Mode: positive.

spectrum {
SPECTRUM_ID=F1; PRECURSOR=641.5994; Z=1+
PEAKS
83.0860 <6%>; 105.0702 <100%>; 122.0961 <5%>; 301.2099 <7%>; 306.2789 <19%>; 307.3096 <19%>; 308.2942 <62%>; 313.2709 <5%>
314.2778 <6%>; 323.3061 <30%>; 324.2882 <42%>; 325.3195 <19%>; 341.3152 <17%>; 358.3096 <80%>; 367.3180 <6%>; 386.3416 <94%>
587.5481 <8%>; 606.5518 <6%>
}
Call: Small ions: 105.0702 C8H9+, 83.0860 C6H11+. Retention time: 1461 s.

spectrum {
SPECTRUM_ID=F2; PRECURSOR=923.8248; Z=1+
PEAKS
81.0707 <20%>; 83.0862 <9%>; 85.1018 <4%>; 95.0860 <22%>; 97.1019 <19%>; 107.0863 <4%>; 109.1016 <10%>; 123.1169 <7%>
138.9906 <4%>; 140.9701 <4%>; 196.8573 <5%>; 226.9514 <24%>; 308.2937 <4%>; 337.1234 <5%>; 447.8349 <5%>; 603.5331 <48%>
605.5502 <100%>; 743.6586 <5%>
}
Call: Small ions: 123.1169 C9H15+, 109.1016 C8H13+, 97.1019 C7H13+, 95.0860 C7H11+, 83.0862 C6H11+, 81.0707 C6H9+. Retention time: 1540 s.

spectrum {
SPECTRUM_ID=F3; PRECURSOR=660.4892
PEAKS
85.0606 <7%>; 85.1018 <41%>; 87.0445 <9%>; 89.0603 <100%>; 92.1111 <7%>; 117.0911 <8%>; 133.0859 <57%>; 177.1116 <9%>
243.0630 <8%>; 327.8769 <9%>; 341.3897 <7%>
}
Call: [M+NH4]+ of C32H66O12; a weak lead is CCCCCCCCCCOCCOCCOCCOCCOCCOCCOCCOCCOCCOCCOCCO or something close to it. Likely class: Organooxygen compounds. Retention time: 1490 s.
Assigned peaks: 85.1018 C6H13+ | 87.0445 C4H7O2+ | 89.0603 C4H9O2+ | 117.0911 C6H13O2+ | 133.0859 C6H13O3+
Chance of each structure for C32H66O12 [M+NH4]+: CCCCCCCCCCOCCOCCOCCOCCOCCOCCOCCOCCOCCOCCOCCO 0.35 | other 0.65

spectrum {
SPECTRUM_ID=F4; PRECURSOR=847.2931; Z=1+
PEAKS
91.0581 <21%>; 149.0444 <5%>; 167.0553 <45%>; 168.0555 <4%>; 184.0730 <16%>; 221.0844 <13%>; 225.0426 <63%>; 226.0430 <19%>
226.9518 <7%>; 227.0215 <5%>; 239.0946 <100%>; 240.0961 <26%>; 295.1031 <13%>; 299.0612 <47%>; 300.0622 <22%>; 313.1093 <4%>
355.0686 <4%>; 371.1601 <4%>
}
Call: Likely siloxane background ion. Retention time: 1580 s.

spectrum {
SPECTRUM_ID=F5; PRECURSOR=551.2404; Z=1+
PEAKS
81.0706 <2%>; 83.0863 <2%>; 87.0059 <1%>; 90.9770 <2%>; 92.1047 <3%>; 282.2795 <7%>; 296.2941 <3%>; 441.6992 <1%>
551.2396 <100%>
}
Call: Small ions: 83.0863 C6H11+, 81.0706 C6H9+. Retention time: 1467 s.

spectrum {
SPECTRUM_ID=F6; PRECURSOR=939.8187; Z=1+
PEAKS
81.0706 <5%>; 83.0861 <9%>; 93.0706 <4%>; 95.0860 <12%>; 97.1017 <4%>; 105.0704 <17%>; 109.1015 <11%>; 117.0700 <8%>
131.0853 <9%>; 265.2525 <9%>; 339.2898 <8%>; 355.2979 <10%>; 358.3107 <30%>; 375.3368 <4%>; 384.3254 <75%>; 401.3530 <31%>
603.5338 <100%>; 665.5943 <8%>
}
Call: Small ions: 117.0700 C9H9+, 109.1015 C8H13+, 105.0704 C8H9+, 95.0860 C7H11+, 83.0861 C6H11+. Retention time: 1485 s.

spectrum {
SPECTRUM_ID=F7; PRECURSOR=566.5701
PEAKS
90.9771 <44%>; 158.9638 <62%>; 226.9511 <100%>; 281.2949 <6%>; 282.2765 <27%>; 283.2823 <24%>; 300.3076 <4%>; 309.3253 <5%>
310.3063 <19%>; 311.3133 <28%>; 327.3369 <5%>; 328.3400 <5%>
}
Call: Ion formula probably C36H73N2O2+. What was isolated is the M+1 isotope of that ion. Retention time: 1564 s.

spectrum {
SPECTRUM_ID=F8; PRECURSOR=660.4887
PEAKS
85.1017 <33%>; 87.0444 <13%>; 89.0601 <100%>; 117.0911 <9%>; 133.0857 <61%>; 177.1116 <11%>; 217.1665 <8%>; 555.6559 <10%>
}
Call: [M+NH4]+ of C32H66O12; a weak lead is CCCCCCCCCCOCCOCCOCCOCCOCCOCCOCCOCCOCCOCCOCCO or something close to it. Likely class: Organooxygen compounds. Retention time: 1566 s.
Assigned peaks: 85.1017 C6H13+ | 87.0444 C4H7O2+ | 89.0601 C4H9O2+ | 117.0911 C6H13O2+ | 133.0857 C6H13O3+
Chance of each structure for C32H66O12 [M+NH4]+: CCCCCCCCCCOCCOCCOCCOCCOCCOCCOCCOCCOCCOCCOCCO 0.35 | other 0.65

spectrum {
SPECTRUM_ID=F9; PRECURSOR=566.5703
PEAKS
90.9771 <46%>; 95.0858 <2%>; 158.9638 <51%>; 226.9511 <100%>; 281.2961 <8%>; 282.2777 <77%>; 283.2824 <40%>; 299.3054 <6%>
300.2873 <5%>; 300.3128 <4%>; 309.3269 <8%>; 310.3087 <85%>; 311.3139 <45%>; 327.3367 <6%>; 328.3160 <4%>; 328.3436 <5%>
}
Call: Ion formula C36H73N2O2+; adduct and structure open. What was isolated is the M+1 isotope of that ion. Retention time: 1456 s.

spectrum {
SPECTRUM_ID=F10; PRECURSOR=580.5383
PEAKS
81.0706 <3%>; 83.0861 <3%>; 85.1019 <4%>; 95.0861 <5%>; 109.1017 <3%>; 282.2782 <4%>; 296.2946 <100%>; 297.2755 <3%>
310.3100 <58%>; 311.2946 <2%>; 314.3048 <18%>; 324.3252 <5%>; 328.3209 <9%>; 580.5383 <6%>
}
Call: Ion formula C37H71O4+; adduct and structure open. What was isolated is the M+1 isotope of that ion. Retention time: 1484 s.

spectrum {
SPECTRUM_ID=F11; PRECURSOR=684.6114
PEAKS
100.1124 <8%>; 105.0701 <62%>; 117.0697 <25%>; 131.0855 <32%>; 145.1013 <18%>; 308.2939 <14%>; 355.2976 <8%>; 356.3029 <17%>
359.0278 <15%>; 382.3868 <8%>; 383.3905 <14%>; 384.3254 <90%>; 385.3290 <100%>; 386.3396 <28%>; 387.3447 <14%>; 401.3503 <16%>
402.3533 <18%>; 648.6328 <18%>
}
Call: Small ions: 145.1013 C11H13+, 131.0855 C10H11+, 105.0701 C8H9+, 100.1124 C6H14N+. Retention time: 1568 s.

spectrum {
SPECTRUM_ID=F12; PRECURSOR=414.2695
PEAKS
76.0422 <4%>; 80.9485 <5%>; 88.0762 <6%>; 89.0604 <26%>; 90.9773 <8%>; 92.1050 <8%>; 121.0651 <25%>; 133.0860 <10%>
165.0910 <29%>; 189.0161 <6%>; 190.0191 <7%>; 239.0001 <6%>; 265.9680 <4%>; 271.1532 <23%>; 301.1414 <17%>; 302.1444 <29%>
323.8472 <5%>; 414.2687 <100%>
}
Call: Small ions: 133.0860 C6H13O3+, 121.0651 C8H9O+, 89.0604 C4H9O2+, 88.0762 C4H10NO+. Retention time: 1490 s.

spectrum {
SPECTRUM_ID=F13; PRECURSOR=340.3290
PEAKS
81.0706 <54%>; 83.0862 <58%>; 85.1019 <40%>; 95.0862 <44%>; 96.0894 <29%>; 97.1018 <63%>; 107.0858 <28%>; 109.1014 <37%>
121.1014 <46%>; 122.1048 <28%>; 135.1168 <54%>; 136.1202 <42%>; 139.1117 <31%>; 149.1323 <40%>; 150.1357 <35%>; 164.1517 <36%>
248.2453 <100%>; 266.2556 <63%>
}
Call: Ion formula C22H43O2+; adduct and structure open. What was isolated is the M+1 isotope of that ion. Retention time: 1510 s.

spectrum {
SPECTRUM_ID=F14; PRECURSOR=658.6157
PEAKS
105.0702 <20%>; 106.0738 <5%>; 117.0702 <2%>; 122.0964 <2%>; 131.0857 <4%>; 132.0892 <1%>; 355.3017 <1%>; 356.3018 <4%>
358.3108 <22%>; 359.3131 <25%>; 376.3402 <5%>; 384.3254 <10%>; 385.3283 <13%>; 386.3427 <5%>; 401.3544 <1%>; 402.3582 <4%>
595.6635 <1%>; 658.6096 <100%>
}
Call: Small ions: 131.0857 C10H11+, 122.0964 C8H12N+, 117.0702 C9H9+, 105.0702 C8H9+. Retention time: 1584 s.

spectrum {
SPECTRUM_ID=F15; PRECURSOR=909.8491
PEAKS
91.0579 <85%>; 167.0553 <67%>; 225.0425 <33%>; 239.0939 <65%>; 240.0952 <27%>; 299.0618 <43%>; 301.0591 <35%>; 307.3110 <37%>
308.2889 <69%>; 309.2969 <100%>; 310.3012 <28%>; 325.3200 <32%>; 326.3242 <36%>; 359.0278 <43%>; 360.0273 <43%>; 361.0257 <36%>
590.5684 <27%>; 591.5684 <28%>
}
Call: Not annotated. Retention time: 1535 s.

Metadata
Species: Homo sapiens
Mass spectrometer: Exactive (Thermo Scientific)
Material: hepatoma cells
Extract: chloroform/methanol
Treatment: palmitate
Strain: HepG2
Data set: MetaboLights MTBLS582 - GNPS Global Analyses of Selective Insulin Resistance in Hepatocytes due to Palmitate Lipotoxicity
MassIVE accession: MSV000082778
